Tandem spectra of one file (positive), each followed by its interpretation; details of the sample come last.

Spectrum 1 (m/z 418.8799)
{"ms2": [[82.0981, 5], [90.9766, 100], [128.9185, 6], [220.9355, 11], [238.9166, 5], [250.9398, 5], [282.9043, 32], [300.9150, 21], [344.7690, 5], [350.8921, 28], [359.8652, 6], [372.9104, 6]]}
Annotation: Reads as inorganic or metal-containing ion. Estimated probability 0.80. Eluted at 297 s.

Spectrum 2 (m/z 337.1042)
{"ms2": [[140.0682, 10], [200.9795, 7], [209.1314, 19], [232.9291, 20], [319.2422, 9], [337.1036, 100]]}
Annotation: Ion formula C18H18NaO5+; adduct and structure open. Another ion of the same compound would help confirm this. Eluted at 297 s.

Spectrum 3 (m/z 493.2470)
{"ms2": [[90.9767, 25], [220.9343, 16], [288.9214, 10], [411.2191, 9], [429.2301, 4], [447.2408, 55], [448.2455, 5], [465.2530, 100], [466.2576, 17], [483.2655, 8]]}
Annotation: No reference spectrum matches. No confident formula. Mass differences fit CO to 465.2530, CH2O2 to 447.2408. Eluted at 298 s.

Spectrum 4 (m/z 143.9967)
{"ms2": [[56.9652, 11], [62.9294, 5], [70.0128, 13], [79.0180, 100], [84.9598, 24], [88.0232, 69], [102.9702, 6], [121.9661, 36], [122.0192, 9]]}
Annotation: Reads as inorganic or metal-containing ion. A better scan would help confirm this. Estimated probability 0.78. Eluted at 305 s.

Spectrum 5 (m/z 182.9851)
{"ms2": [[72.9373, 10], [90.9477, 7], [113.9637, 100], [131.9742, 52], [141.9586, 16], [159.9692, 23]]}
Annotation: Reads as inorganic or metal-containing ion. Estimated probability 0.80. Eluted at 296 s.

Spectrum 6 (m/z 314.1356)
{"ms2": [[80.9481, 9], [84.9600, 26], [91.9235, 6], [105.0337, 13, "C7H5O+"], [149.0598, 100, "C9H9O2+ loss of C7H12NNaO2"], [248.9016, 12], [250.9010, 12], [266.9105, 7], [267.9306, 8], [268.9119, 10], [314.1358, 28, "precursor"]]}
Annotation: Best ion formula, uncertain: C16H21NNaO4+. Another ion of the same compound would help confirm this. Estimated probability 0.76. Eluted at 303 s.

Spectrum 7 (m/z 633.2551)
{"ms2": [[205.0980, 9, "C11H13N2O2+"], [255.1128, 11, "C15H15N2O2+"], [286.1323, 4], [299.1042, 4], [299.1385, 100, "C17H19N2O3+"], [300.1432, 11], [327.1331, 9, "C18H19N2O4+"], [427.1497, 4, "C22H23N2O7+"], [429.1647, 4, "C22H25N2O7+"], [633.2550, 13, "precursor"]]}
Annotation: Best ion formula, uncertain: C33H37N4O9+. Estimated probability 0.66. Eluted at 301 s.

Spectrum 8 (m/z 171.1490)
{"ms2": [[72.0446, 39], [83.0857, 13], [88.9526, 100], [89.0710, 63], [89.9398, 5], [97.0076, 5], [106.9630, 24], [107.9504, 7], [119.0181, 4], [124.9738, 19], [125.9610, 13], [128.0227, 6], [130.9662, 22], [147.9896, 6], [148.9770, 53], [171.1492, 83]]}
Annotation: Likely formula C9H18N2O ([M+H]+, ion C9H19N2O+). Some main peaks are unassigned, so the spectrum may be mixed. Eluted at 292 s.

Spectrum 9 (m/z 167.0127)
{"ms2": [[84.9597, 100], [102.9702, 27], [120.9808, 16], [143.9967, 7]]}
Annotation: Reads as inorganic or metal-containing ion. Estimated probability 0.80. Eluted at 294 s.

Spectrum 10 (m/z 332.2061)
{"ms2": [[69.0339, 5, "C4H5O+"], [113.0597, 100, "C6H9O2+"], [114.0631, 12], [135.0029, 19], [149.0598, 40, "C9H9O2+ loss of C7H21NO4"]]}
Annotation: Best ion formula, uncertain: C16H30NO6+. Estimated probability 0.70. Eluted at 294 s.
Chance of each structure for C16H26O6 [M+NH4]+: 0.38 C=C(C)C(=O)OCCOCCCCOCCOC(=O)C(=C)C; 0.62 not listed

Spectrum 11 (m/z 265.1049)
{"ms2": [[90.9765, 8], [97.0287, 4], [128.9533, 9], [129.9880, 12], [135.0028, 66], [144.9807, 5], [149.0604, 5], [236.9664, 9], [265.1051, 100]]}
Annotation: Best ion formula, uncertain: C12H18NaO5+. Another ion of the same compound would help confirm this. Eluted at 292 s.

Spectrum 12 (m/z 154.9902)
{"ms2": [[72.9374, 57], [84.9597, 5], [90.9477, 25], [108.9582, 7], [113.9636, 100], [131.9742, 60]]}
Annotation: Reads as inorganic or metal-containing ion. Estimated probability 0.80. Eluted at 295 s.

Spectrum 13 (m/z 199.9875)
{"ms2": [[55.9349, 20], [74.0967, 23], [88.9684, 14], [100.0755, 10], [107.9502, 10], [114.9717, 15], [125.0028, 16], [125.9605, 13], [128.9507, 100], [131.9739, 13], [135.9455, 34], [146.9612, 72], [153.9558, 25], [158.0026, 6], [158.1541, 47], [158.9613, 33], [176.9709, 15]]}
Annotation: Reads as inorganic or metal-containing ion. Estimated probability 0.80. Eluted at 291 s.

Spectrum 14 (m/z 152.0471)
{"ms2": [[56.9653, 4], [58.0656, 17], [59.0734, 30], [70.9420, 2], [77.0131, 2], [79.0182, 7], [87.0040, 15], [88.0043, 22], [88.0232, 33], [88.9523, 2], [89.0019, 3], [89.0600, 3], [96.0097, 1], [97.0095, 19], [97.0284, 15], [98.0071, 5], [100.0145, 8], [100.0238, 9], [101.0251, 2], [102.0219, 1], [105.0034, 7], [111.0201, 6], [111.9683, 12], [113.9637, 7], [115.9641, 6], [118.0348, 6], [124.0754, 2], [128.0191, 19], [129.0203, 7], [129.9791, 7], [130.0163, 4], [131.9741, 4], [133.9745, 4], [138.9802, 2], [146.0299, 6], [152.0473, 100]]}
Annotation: Best ion formula, uncertain: C6H11KNO+. Another ion of the same compound would help confirm this. Eluted at 302 s.

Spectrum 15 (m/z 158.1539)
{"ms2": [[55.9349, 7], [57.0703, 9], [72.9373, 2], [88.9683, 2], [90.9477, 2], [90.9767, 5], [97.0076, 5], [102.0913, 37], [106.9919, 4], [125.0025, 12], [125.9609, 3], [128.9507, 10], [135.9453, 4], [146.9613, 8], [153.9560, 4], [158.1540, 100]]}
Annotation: Likely formula C9H19NO ([M+H]+, ion C9H20NO+). Eluted at 299 s.
